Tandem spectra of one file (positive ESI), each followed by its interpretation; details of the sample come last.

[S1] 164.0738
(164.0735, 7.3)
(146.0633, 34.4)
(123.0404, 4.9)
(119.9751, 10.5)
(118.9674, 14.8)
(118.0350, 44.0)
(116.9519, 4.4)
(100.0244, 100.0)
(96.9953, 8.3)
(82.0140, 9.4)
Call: Best ion formula, uncertain: C6H14NO2S+. Another ion of the same compound would help confirm this. Some main peaks are unassigned, so the spectrum may be mixed. Elutes at 33 s.

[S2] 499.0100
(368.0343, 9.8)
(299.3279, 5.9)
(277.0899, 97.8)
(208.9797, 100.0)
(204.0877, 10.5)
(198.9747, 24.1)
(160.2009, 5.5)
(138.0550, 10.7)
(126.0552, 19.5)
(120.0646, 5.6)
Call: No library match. Formula: undetermined. By mass alone: 138.0550 C7H8NO2+, 126.0552 C6H8NO2+. Elutes at 37 s.

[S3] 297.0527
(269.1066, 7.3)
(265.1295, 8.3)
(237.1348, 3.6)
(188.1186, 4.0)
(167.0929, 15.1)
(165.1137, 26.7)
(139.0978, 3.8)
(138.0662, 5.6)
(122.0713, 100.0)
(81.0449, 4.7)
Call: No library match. Formula: undetermined. Elutes at 38 s.

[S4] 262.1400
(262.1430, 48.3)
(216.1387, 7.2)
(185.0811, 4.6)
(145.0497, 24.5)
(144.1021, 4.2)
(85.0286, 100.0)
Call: Best ion formula, uncertain: C10H20N3O5+. Another ion of the same compound would help confirm this. Elutes at 40 s.
Assigned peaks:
  85.0286 C4H5O2+ (C6H15N3O3 lost)
  144.1021 C7H14NO2+ (C3H6N2O3 lost)
  145.0497 C6H9O4+ (C4H11N3O lost)
  185.0811 C9H13O4+ (CH7N3O lost)
  262.1430 C10H20N3O5+ (precursor)

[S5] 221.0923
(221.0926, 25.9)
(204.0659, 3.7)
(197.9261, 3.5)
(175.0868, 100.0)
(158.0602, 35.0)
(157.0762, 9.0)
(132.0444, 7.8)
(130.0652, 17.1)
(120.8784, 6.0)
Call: Tentatively Oxindolylalanine, NC(CC1C(=O)Nc2ccccc21)C(=O)O (C11H12N2O3, [M+H]+). Elutes at 42 s.
Possible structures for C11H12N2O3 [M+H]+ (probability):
  Oxindolylalanine, NC(CC1C(=O)Nc2ccccc21)C(=O)O (0.64)
  O=C(O)C1CC2c3ccccc3NOC2N1 (0.04)
  2-(3-amino-2-oxo-3,4-dihydro-1H-quinolin-4-yl)acetic acid, NC1C(=O)Nc2ccccc2C1CC(=O)O (0.04)
  O=C(O)C1CC2(O)c3ccccc3NC2N1 (0.03)
  other (0.25)
Assigned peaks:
  130.0652 C9H8N+ (C2H5NO3 lost)
  132.0444 C8H6NO+ (C3H7NO2 lost)
  157.0762 C10H9N2+ (CH2O2 + H2O lost)
  158.0602 C10H8NO+ (CH5NO2 lost)
  175.0868 C10H11N2O+ (CH2O2 lost)
  221.0926 C11H13N2O3+ (precursor)

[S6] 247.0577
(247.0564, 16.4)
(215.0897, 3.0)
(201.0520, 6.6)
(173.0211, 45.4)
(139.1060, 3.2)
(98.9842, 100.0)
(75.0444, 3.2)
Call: Likely glycero-3-phospho-(1'-glycerol), O=P(O)(OCC(O)CO)OCC(O)CO (C6H15O8P, [M+H]+). Elutes at 43 s.
Possible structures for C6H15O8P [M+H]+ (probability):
  glycero-3-phospho-(1'-glycerol), O=P(O)(OCC(O)CO)OCC(O)CO (0.72)
  O=P(O)(OCC(O)CO)OC(CO)CO (0.04)
  other (0.24)
Assigned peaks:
  98.9842 H4O4P+ (C6H12O4 lost)
  173.0211 C3H10O6P+ (C3H6O2 lost)
  201.0520 C5H14O6P+ (CH2O2 lost)
  247.0564 C6H16O8P+ (precursor)

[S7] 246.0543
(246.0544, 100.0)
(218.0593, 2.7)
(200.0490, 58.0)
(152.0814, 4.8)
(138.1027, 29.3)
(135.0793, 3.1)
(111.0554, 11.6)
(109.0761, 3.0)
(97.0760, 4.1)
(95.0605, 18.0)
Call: Likely formula C8H11N3O4S ([M+H]+, ion C8H12N3O4S+). A better scan would help confirm this. Elutes at 44 s.
Assigned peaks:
  95.0605 C5H7N2+ (C3H5NO4S lost)
  97.0760 C5H9N2+ (C3H3NO4S lost)
  109.0761 C6H9N2+ (C2H3NO4S lost)
  111.0554 C5H7N2O+ (C3H5NO3S lost)
  138.1027 C7H12N3+ (CO4S lost)
  152.0814 C7H10N3O+ (CH2O3S lost)
  200.0490 C7H10N3O2S+ (CH2O2 lost)
  218.0593 C7H12N3O3S+ (CO lost)
  246.0544 C8H12N3O4S+ (precursor)

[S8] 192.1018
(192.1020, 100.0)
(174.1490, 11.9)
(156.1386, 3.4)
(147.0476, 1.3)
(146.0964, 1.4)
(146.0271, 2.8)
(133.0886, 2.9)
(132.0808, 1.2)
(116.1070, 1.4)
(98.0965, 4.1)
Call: Best ion formula, uncertain: C11H14NO2+. Elutes at 51 s.

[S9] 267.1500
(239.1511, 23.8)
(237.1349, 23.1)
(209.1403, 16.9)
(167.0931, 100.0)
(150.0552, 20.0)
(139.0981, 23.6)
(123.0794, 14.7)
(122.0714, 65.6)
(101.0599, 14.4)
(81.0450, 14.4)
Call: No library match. Formula: undetermined. By mass alone: 81.0450 C4H5N2+. Elutes at 58 s.

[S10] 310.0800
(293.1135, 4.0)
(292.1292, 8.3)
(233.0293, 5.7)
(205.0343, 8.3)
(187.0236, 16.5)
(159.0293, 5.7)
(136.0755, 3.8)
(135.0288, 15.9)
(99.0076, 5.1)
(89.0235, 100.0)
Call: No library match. Formula: undetermined. By mass alone: 159.0293 C6H7O5+, 99.0076 C4H3O3+, 89.0235 C3H5O3+. Elutes at 79 s.

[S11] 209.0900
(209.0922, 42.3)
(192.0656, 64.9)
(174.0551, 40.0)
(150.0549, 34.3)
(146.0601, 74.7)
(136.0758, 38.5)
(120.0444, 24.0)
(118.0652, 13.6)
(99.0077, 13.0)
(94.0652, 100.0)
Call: Best ion formula, uncertain: C8H14N2NaO3+. The call may need more than this one scan. Elutes at 91 s.
Possible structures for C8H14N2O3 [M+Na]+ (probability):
  1-(3-amino-3-oxopropyl)pyrrolidine-2-carboxylic acid, NC(=O)CCN1CCCC1C(=O)O (0.24)
  4-[(4-amino-4-oxobutan-2-yl)amino]but-2-enoic acid, CC(CC(N)=O)NCC=CC(=O)O (0.03)
  other (0.73)
Assigned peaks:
  94.0652 C6H8N+ (C2H6NNaO3 lost)
  99.0077 C4H3O3+ (C4H11N2Na lost)
  118.0652 C8H8N+ (H6NNaO3 lost)
  120.0444 C7H6NO+ (CH8NNaO2 lost)
  136.0758 C8H10NO+ (H4NNaO2 lost)
  150.0549 C8H8NO2+ (H6NNaO lost)
  209.0922 C8H14N2NaO3+ (precursor)

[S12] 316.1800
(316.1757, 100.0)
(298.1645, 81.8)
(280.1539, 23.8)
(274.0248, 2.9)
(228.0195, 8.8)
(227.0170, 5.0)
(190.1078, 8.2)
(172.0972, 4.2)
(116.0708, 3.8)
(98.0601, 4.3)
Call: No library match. Formula: undetermined. By mass alone: 98.0601 C5H8NO+. Elutes at 94 s.

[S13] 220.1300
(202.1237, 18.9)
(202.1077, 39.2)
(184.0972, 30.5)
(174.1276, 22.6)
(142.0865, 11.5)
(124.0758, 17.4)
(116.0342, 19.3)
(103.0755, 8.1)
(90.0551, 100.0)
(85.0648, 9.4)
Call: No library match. Formula: undetermined. By mass alone: 142.0865 C7H12NO2+, 124.0758 C7H10NO+, 116.0342 C4H6NO3+, 103.0755 C5H11O2+, 90.0551 C3H8NO2+, 85.0648 C5H9O+. Elutes at 107 s.

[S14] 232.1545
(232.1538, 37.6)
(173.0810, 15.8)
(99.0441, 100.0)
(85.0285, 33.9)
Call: Ion formula C11H22NO4+; adduct and structure open. A better scan would help confirm this. Elutes at 131 s.
Assigned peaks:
  85.0285 C4H5O2+ (C7H17NO2 lost)
  99.0441 C5H7O2+ (C6H15NO2 lost)
  173.0810 C8H13O4+ (C3H9N lost)
  232.1538 C11H22NO4+ (precursor)

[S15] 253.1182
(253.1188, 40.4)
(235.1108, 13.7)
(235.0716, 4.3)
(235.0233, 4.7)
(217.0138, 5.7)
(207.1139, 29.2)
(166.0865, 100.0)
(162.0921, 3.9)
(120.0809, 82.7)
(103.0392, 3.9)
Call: Likely Ser-phe, NC(CO)C(=O)NC(Cc1ccccc1)C(=O)O or a close isomer (C12H16N2O4, [M+H]+). Likely class: Carboxylic acids and derivatives. Elutes at 132 s.
Possible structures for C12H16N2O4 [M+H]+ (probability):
  Ser-phe, NC(CO)C(=O)NC(Cc1ccccc1)C(=O)O (0.89)
  other (0.11)
Assigned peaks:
  120.0809 C8H10N+ (C4H7NO4 lost)
  166.0865 C9H12NO2+ (C3H5NO2 lost)
  207.1139 C11H15N2O2+ (CH2O2 lost)
  253.1188 C12H17N2O4+ (precursor)

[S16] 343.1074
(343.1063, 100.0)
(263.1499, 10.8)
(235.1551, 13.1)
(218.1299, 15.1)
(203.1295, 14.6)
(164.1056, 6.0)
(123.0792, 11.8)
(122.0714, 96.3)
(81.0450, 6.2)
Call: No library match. Candidate ion formulas, none certain: C13H19N4O5S+ (81% of fragment height). Precursor loses SO3 to 263.1499. By mass alone: 122.0714 C6H8N3+, 81.0450 C4H5N2+. Elutes at 134 s.

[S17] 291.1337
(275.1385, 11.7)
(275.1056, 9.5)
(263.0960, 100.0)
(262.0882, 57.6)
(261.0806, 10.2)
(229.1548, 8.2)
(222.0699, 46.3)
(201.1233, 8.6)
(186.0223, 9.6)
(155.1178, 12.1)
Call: Best ion formula, uncertain: C15H19N2O4+. A better scan would help confirm this. Some main peaks are unassigned, so the spectrum may be mixed. Elutes at 145 s.

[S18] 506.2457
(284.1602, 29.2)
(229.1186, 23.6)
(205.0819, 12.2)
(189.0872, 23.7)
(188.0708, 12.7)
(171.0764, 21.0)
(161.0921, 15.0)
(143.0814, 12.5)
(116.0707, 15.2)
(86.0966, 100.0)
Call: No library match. Candidate ion formulas, none certain: C20H36N5O10+ (93% of fragment height). By mass alone: 171.0764 C7H11N2O3+, 161.0921 C6H13N2O3+, 143.0814 C6H11N2O2+, 116.0707 C5H10NO2+, 86.0966 C5H12N+. Elutes at 148 s.

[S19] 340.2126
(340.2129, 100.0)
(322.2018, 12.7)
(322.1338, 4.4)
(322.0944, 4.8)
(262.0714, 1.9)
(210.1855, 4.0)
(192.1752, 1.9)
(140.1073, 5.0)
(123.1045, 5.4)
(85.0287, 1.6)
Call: Best ion formula, uncertain: C18H30NO5+. A better scan would help confirm this. Elutes at 157 s.
Assigned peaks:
  85.0287 C4H5O2+
  140.1073 C8H14NO+
  192.1752 C13H22N+ (C5H8O5 lost)
  210.1855 C13H24NO+ (C5H6O4 lost)
  322.2018 C18H28NO4+ (H2O lost)
  340.2129 C18H30NO5+ (precursor)

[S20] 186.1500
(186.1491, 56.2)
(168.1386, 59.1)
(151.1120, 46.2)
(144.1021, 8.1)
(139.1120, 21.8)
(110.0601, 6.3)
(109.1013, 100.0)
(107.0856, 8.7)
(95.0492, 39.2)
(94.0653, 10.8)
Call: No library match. Formula: undetermined. Precursor loses H2O to 168.1386, H2O + NH3 to 151.1120. By mass alone: 168.1386 C10H18NO+, 144.1021 C7H14NO2+, 139.1120 C9H15O+, 109.1013 C8H13+. Elutes at 160 s.

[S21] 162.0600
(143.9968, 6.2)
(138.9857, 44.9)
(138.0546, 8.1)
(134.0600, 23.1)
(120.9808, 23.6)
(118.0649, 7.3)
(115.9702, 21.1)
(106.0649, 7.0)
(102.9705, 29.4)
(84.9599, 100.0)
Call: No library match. Formula: undetermined. Elutes at 172 s.

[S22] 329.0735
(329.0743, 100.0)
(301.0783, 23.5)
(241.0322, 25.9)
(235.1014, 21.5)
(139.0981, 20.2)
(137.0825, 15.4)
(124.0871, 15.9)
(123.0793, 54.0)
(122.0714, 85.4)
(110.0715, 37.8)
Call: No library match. Candidate ion formulas, none certain: C12H17N4O3S2+ (87% of fragment height). Precursor loses CO to 301.0783. By mass alone: 139.0981 C6H11N4+, 137.0825 C6H9N4+, 124.0871 C6H10N3+, 122.0714 C6H8N3+, 110.0715 C5H8N3+. Elutes at 175 s.

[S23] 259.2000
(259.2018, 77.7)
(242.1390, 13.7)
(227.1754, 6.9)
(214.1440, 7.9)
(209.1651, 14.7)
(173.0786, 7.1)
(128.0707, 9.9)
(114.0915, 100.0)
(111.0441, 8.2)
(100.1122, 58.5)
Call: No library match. Formula: undetermined. By mass alone: 128.0707 C6H10NO2+, 114.0915 C6H12NO+, 100.1122 C6H14N+. Elutes at 178 s.

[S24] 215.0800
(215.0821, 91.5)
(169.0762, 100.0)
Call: Likely formula C12H10N2O2 ([M+H]+, ion C12H11N2O2+). Elutes at 196 s.
Assigned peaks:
  169.0762 C11H9N2+ (CH2O2 lost)
  215.0821 C12H11N2O2+ (precursor)

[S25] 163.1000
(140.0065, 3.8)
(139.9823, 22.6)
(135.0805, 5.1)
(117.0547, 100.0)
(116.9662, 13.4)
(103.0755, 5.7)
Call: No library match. Formula: undetermined. By mass alone: 135.0805 C9H11O+. Elutes at 226 s.

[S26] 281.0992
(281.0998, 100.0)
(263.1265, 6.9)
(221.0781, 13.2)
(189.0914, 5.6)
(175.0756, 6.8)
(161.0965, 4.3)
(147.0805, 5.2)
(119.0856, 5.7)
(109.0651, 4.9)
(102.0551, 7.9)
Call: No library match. Formula: undetermined. Precursor loses C2H4O2 to 221.0781. By mass alone: 119.0856 C9H11+, 109.0651 C7H9O+, 102.0551 C4H8NO2+. Elutes at 229 s.

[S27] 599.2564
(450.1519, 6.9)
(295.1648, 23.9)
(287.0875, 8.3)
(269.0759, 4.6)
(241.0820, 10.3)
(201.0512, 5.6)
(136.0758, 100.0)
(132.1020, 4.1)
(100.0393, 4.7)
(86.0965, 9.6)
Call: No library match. Formula: undetermined. By mass alone: 136.0758 C8H10NO+, 86.0965 C5H12N+. Elutes at 229 s.

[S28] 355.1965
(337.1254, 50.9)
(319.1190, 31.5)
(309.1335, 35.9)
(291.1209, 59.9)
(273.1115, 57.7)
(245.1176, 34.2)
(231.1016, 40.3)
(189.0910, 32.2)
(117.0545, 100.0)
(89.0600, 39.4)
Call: Ion formula C15H31O9+; adduct and structure open. A better scan would help confirm this. Elutes at 244 s.

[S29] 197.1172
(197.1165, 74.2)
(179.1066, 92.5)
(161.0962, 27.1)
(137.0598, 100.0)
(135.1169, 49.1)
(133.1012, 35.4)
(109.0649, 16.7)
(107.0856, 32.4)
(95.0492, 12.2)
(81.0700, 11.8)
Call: Tentatively Loliolide, CC1(C)CC(O)CC2(C)OC(=O)C=C12 (C11H16O3, [M+H]+). Elutes at 252 s.
Possible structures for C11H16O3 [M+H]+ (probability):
  Loliolide, CC1(C)CC(O)CC2(C)OC(=O)C=C12 (0.54)
  other (0.46)
Assigned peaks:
  81.0700 C6H9+ (C5H8O3 lost)
  95.0492 C6H7O+ (C5H10O2 lost)
  107.0856 C8H11+ (C3H6O3 lost)
  109.0649 C7H9O+ (C4H8O2 lost)
  133.1012 C10H13+ (CH2O2 + H2O lost)
  135.1169 C10H15+ (CH2O3 lost)
  137.0598 C8H9O2+ (C3H8O lost)
  161.0962 C11H13O+ (2 H2O lost)
  179.1066 C11H15O2+ (H2O lost)
  197.1165 C11H17O3+ (precursor)

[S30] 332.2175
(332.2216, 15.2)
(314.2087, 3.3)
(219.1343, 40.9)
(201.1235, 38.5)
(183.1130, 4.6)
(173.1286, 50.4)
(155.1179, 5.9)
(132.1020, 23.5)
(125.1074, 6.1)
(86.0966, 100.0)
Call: Tentatively Leu-Ser-Ile, CCC(C)C(NC(=O)C(CO)NC(=O)C(N)CC(C)C)C(=O)O or a related isomer (C15H29N3O5, [M+H]+). Elutes at 253 s.
Possible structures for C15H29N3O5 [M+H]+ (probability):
  Ile-Ser-Ile, CCC(C)C(N)C(=O)NC(CO)C(=O)NC(C(=O)O)C(C)CC (0.11)
  Leu-Ser-Leu, CC(C)CC(N)C(=O)NC(CO)C(=O)NC(CC(C)C)C(=O)O (0.06)
  Ile-Ser-Leu, CCC(C)C(N)C(=O)NC(CO)C(=O)NC(CC(C)C)C(=O)O (0.04)
  Leu-Ser-Ile, CCC(C)C(NC(=O)C(CO)NC(=O)C(N)CC(C)C)C(=O)O (0.04)
  other (0.75)
Assigned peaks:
  86.0966 C5H12N+
  125.1074 C7H13N2+
  132.1020 C6H14NO2+
  155.1179 C8H15N2O+ (C7H15NO4 lost)
  173.1286 C8H17N2O2+ (C7H13NO3 lost)
  183.1130 C9H15N2O2+ (C6H15NO3 lost)
  201.1235 C9H17N2O3+ (C6H13NO2 lost)
  219.1343 C9H19N2O4+ (C6H11NO lost)
  332.2216 C15H30N3O5+ (precursor)

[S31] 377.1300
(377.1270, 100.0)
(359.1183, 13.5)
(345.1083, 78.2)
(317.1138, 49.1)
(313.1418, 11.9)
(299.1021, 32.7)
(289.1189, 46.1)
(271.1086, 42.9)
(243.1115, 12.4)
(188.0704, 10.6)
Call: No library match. Formula: undetermined. Elutes at 253 s.

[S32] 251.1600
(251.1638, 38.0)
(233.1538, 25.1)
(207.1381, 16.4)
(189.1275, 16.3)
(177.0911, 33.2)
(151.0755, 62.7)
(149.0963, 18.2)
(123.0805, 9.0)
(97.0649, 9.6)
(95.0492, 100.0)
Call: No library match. Formula: undetermined. By mass alone: 97.0649 C6H9O+. Elutes at 263 s.

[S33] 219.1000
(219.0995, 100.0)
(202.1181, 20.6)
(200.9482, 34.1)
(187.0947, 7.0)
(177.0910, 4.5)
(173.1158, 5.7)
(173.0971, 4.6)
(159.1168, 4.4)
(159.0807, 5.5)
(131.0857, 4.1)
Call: Best ion formula, uncertain: C11H16NaO3+. Another ion of the same compound would help confirm this. Elutes at 269 s.

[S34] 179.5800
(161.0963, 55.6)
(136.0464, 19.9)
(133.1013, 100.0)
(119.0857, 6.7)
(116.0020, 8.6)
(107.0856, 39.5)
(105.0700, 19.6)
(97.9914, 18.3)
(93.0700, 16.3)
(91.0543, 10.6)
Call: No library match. Formula: undetermined. Elutes at 270 s.

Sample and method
Sample origin: Pseudo-nitzschia hasleana
Instrument: Q-Exactive
Study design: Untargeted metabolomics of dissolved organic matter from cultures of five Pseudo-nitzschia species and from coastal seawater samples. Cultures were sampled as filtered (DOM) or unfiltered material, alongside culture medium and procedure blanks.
Material: culture dissolved organic matter
Extract: unfiltered
Title: Pseudonitzschia Metabolomes
Keywords: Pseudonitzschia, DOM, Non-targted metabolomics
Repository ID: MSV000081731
